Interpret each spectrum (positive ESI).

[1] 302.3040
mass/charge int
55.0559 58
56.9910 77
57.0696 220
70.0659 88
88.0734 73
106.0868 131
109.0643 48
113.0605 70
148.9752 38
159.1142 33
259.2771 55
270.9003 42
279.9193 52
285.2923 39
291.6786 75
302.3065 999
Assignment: Ion C18H40NO2+, likely [M+H]+ of C18H39NO2; structure open. Elutes at 14.1 min.

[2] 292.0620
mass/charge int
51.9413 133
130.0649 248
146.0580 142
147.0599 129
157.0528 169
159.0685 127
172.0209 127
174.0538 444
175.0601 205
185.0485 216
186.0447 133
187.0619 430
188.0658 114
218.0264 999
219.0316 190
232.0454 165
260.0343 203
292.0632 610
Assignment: Ion C14H14NO4S+, likely [M+H]+ of C14H13NO4S; structure open. Elutes at 14.8 min.
Chance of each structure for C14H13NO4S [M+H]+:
  COC(=O)CSc1nc2cc3c(cc2cc1C)OCO3 0.43
  Cc1cc2cc3c(cc2nc1SCC(=O)O)OCCO3 0.04
  not listed 0.53
Peak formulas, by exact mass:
  292.0632 C14H14NO4S+ (precursor)
  218.0264 C11H8NO2S+ (C3H6O2 lost)
  187.0619 C11H9NO2+•
  174.0538 C10H8NO2+
  172.0209 C10H6NS+
  130.0649 C9H8N+

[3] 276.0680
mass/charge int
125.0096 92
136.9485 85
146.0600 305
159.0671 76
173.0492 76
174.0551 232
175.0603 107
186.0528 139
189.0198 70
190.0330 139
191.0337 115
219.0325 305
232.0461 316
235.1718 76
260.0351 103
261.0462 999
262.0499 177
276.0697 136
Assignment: Ion formula probably C14H14NO3S+. A better scan would help confirm this. Elutes at 14.8 min.
Peak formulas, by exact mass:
  276.0697 C14H14NO3S+ (precursor)
  261.0462 C13H11NO3S+•
  174.0551 C10H8NO2+
  146.0600 C9H8NO+

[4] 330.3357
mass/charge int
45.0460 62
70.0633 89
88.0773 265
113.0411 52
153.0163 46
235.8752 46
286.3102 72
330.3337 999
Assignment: Composition C20H44NO2+; not identified further. Elutes at 15.9 min.

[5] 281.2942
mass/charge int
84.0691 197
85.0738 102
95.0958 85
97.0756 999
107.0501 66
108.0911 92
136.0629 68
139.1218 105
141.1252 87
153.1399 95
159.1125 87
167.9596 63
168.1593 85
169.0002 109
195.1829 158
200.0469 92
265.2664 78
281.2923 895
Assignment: Ion formula probably C18H37N2+. Elutes at 16.0 min.
Chance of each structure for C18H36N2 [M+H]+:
  2-pentadecyl-4,5-dihydro-1H-imidazole, CCCCCCCCCCCCCCCC1=NCCN1 0.34
  not listed 0.66
Peak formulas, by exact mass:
  281.2923 C18H37N2+ (precursor)
  139.1218 C8H15N2+
  97.0756 C5H9N2+

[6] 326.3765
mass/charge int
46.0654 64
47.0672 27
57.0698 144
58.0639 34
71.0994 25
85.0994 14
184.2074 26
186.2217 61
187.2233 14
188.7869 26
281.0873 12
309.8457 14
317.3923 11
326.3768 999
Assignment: Composition C22H48N+; not identified further. Class: Organonitrogen compounds. A better scan would help confirm this. Elutes at 18.1 min.
Peak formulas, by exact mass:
  326.3768 C22H48N+ (precursor)
  186.2217 C12H28N+
  57.0698 C4H9+
  46.0654 C2H8N+

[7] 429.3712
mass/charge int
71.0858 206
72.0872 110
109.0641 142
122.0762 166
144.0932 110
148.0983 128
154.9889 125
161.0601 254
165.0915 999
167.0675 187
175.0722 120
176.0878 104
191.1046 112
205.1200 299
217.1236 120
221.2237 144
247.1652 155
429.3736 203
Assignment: Ion formula probably C29H49O2+. Elutes at 19.7 min.

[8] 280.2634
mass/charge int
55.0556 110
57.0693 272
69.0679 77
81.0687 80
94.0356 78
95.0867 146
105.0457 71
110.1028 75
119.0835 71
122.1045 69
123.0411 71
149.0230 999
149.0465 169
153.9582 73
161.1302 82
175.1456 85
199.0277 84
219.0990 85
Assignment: Ion formula probably C18H34NO+. A better scan would help confirm this. Much of the strong signal is not assigned to this ion. Elutes at 20.3 min.

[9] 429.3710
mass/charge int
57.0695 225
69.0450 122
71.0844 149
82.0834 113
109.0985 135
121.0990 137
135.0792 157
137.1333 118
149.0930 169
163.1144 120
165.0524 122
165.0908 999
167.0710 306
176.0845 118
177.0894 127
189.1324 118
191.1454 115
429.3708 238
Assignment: Ion formula probably C29H49O2+. Elutes at 20.4 min.

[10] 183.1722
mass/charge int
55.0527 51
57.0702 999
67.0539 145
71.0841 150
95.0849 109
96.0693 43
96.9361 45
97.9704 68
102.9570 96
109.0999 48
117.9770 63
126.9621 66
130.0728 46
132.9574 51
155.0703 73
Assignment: Ion C12H23O+, likely [M+H]+ of C12H22O; structure open. A better scan would help confirm this. Elutes at 20.4 min.
Chance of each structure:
  Dodecanoic acid, CCCCCCCCCCCC(=O)O as [M+H-H2O]+ 0.16
  Ethyl decanoate, CCCCCCCCCC(=O)OCC as [M+H-H2O]+ 0.04
  5-tert-butyl-2-methyl-5-propyl-2H-furan, CCCC1(C(C)(C)C)C=CC(C)O1 as [M+H]+ 0.04
  not listed 0.76
Peak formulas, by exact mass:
  109.0999 C8H13+ (C4H10O lost)
  95.0849 C7H11+ (C5H12O lost)
  67.0539 C5H7+
  57.0702 C4H9+

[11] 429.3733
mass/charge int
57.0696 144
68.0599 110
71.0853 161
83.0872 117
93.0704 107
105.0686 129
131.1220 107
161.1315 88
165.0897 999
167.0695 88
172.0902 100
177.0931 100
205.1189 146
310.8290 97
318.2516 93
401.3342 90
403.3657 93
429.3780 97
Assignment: Ion formula probably C29H49O2+. A better scan would help confirm this. Elutes at 20.7 min.
Peak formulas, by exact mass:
  165.0897 C10H13O2+
  161.1315 C12H17+
  105.0686 C8H9+
  93.0704 C7H9+
  71.0853 C5H11+
  57.0696 C4H9+

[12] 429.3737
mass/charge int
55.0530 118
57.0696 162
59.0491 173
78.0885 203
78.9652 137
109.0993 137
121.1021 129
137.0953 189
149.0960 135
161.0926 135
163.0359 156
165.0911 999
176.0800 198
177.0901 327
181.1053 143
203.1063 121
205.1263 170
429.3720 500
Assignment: Ion formula probably C29H49O2+. A better scan would help confirm this. Elutes at 21.2 min.
Peak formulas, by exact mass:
  429.3720 C29H49O2+ (precursor)
  203.1063 C13H15O2+
  177.0901 C11H13O2+
  165.0911 C10H13O2+
  149.0960 C10H13O+
  137.0953 C9H13O+
  59.0491 C3H7O+
  57.0696 C4H9+

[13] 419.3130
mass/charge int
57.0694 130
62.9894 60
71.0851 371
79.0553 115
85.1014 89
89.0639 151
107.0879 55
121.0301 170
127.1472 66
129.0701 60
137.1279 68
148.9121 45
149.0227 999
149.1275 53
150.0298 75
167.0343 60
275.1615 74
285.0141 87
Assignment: Likely Diisononyl phthalate, CC(C)CCCCCCOC(=O)c1ccccc1C(=O)OCCCCCCC(C)C or a close isomer (C26H42O4, [M+H]+). Class: Benzene and substituted derivatives. Elutes at 22.8 min.
Chance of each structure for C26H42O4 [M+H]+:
  Diisononyl phthalate, CC(C)CCCCCCOC(=O)c1ccccc1C(=O)OCCCCCCC(C)C 0.36
  Bis(3,5,5-trimethylhexyl) phthalate, CC(CCOC(=O)c1ccccc1C(=O)OCCC(C)CC(C)(C)C)CC(C)(C)C 0.08
  not listed 0.56
Peak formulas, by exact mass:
  167.0343 C8H7O4+
  149.0227 C8H5O3+
  129.0701 C10H9+
  127.1472 C9H19+
  85.1014 C6H13+
  71.0851 C5H11+
  57.0694 C4H9+

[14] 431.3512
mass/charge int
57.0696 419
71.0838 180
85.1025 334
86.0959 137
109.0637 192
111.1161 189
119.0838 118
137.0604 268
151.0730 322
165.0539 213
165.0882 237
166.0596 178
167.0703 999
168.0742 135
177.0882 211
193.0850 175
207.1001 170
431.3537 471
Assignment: Small ions: 111.1161 C8H15+, 86.0959 C5H12N+, 57.0696 C4H9+. No confident formula. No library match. Elutes at 22.8 min.

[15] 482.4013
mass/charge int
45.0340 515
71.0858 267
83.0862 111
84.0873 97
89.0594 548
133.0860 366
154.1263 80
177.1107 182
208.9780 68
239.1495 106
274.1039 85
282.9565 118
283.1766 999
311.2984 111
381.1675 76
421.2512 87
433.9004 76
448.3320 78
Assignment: Ion C25H56NO7+, likely [M+NH4]+ of C25H52O7; structure open. Class: Organooxygen compounds. A better scan would help confirm this. Elutes at 23.1 min.
Chance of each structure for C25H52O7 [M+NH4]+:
  CCCCCCCCCCCCCOCCOCCOCCOCCOCCOCCO 0.25
  CCCCCCCCCCCC(C)OCCOCCOCCOCCOCCOCCO (in silico) 0.05
  not listed 0.70
Peak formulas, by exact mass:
  239.1495 C10H23O6+
  83.0862 C6H11+
  71.0858 C5H11+
  45.0340 C2H5O+

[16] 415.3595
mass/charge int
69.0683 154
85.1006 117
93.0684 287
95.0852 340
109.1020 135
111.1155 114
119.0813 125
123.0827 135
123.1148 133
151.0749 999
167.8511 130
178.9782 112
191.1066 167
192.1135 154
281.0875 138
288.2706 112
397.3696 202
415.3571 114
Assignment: Small ions: 111.1155 C8H15+, 95.0852 C7H11+, 85.1006 C6H13+. No confident formula. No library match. Elutes at 23.2 min.

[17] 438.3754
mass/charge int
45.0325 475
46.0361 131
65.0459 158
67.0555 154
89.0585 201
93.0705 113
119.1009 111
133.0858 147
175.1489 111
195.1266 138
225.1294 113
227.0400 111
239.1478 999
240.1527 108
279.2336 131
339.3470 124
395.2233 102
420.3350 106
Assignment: Ion formula probably C23H52NO6+. A better scan would help confirm this. Elutes at 23.3 min.
Chance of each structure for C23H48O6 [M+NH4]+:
  2-[2-[2-[2-(2-tridecoxyethoxy)ethoxy]ethoxy]ethoxy]ethanol, CCCCCCCCCCCCCOCCOCCOCCOCCOCCO 0.24
  not listed 0.76
Peak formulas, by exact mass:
  239.1478 C10H23O6+
  93.0705 C7H9+
  45.0325 C2H5O+

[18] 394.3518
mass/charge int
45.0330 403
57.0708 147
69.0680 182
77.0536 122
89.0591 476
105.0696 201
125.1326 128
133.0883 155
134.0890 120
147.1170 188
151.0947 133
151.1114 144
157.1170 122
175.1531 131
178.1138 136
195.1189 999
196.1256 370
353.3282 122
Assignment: Ion formula probably C21H48NO5+. A better scan would help confirm this. Elutes at 23.3 min.

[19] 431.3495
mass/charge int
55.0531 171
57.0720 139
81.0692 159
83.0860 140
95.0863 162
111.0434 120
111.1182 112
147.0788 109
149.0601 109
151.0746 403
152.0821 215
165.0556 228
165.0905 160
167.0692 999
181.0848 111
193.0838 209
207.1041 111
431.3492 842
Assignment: Ion C28H47O3+, likely [M+H]+ of C28H46O3; structure open. Elutes at 23.5 min.
Chance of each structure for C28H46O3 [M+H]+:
  CC(=CCC1=C(O)C(C)=C(C)C(=O)C1=O)CCCC(C)CCCC(C)CCCC(C)C 0.16
  CC1=C(C)C2=C(CCC(C)(CCCC(C)CCCC(C)CCCC(C)C)O2)C(=O)C1=O 0.10
  COC1=C(CC=C(C)CCCC(C)CCCC(C)CCCC(C)C)C(=O)C(C)=CC1=O 0.05
  Cc1c(O)cc2c(c1C=O)OC(C)(CCCC(C)CCCC(C)CCCC(C)C)CC2 0.04
  not listed 0.65
Peak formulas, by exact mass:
  431.3492 C28H47O3+ (precursor)
  181.0848 C10H13O3+
  167.0692 C9H11O3+
  165.0905 C10H13O2+
  152.0821 C9H12O2+•
  151.0746 C9H11O2+
  149.0601 C9H9O2+
  111.0434 C6H7O2+
  95.0863 C7H11+
  83.0860 C6H11+
  81.0692 C6H9+
  55.0531 C4H7+

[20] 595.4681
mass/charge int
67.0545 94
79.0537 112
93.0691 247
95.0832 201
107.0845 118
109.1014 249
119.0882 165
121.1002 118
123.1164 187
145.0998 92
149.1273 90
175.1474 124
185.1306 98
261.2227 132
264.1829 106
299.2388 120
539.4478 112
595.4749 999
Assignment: Small ions: 149.1273 C6H17N2O2+, 123.1164 C9H15+, 121.1002 C9H13+, 109.1014 C8H13+, 107.0845 C8H11+, 93.0691 C7H9+, 79.0537 C6H7+, 67.0545 C5H7+. No confident formula. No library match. Elutes at 23.5 min.

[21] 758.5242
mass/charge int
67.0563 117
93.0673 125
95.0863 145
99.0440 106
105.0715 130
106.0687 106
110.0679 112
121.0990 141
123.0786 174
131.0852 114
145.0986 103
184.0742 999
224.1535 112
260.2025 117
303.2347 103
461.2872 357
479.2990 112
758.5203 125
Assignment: Ion formula probably C41H77NO9P+. Elutes at 23.6 min.
Peak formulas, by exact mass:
  461.2872 C20H46O9P+
  184.0742 C12H10NO+
  131.0852 C10H11+
  99.0440 C5H7O2+
  95.0863 C7H11+

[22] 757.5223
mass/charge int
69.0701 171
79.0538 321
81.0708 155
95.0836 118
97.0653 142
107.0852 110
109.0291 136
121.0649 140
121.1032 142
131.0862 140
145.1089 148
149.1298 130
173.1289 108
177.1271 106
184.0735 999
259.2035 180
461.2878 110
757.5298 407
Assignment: Small ions: 131.0862 C10H11+, 121.0649 C8H9O+, 109.0291 C6H5O2+, 107.0852 C8H11+, 97.0653 C6H9O+, 79.0538 C6H7+, 69.0701 C5H9+. No confident formula. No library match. Elutes at 23.8 min.

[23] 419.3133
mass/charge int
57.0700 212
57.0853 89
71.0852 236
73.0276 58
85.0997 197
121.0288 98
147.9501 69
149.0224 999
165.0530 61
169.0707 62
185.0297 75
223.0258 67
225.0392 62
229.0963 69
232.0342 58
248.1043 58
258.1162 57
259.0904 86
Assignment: Ion C26H43O4+, likely [M+H]+ of C26H42O4; structure open. Class: Benzene and substituted derivatives. Elutes at 23.8 min.
Chance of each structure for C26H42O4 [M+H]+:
  Diisononyl phthalate, CC(C)CCCCCCOC(=O)c1ccccc1C(=O)OCCCCCCC(C)C 0.08
  Octyl decyl phthalate, CCCCCCCCCCOC(=O)c1ccccc1C(=O)OCCCCCCCC 0.05
  not listed 0.87
Peak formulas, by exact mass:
  149.0224 C8H5O3+
  121.0288 C7H5O2+
  73.0276 C3H5O2+
  71.0852 C5H11+
  57.0700 C4H9+

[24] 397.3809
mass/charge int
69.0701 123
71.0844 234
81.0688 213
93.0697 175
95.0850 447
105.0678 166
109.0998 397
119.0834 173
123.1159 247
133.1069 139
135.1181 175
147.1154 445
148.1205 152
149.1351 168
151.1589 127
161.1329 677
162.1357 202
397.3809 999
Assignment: Composition C29H49+; not identified further. Elutes at 24.2 min.

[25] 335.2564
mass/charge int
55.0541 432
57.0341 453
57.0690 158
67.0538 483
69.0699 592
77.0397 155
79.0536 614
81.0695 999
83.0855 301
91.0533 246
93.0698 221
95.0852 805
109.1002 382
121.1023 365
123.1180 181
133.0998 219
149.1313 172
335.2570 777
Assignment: Tentatively the lipid MG 18:3 (C21H36O4, [M+H-H2O]+). Elutes at 24.2 min.
Peak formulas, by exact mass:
  335.2570 C21H35O3+ (precursor)
  149.1313 C11H17+
  133.0998 C10H13+
  109.1002 C8H13+
  95.0852 C7H11+
  93.0698 C7H9+
  91.0533 C7H7+
  83.0855 C6H11+
  81.0695 C6H9+
  79.0536 C6H7+
  69.0699 C5H9+
  67.0538 C5H7+
  57.0690 C4H9+
  57.0341 C3H5O+
  55.0541 C4H7+

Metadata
Source: Nepenthes x ventrata
Mass spectrometer: Bruker Daltonics maXis series
Run details: treatment: fed Drosophila melanogaster; method: concentrated injection, positive mode; material: pitcher tissue; extract: polar (methanol buffer); time: 72 h
Dataset: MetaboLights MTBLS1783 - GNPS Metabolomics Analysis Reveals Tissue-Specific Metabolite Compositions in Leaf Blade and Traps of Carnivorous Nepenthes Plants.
Tags: GNPS Metabolomics MetaboLights
